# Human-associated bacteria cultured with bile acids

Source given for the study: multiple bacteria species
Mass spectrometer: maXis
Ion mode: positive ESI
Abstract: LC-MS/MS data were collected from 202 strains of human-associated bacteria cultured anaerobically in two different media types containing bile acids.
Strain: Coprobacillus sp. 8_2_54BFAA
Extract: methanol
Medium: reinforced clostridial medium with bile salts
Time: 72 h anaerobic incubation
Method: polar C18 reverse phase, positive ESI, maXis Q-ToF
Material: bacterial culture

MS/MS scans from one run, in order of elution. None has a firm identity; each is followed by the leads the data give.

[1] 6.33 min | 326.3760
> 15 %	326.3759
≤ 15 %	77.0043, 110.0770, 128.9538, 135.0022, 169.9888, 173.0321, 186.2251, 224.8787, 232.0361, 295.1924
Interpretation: The ion is C22H48N+. A better scan would help confirm this.

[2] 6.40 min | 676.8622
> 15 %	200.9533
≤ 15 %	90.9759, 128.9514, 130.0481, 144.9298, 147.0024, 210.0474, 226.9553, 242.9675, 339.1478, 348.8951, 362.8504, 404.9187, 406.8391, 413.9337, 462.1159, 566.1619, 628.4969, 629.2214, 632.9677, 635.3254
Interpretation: Likely inorganic or metal-containing ion. (p = 0.65)

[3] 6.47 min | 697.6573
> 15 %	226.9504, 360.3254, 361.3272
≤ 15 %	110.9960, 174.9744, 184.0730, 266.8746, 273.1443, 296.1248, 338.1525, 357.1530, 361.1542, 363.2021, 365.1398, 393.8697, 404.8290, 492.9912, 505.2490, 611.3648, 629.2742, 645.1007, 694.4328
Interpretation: The ion is C44H86N2NaO2+. A better scan would help confirm this. (p = 0.96)
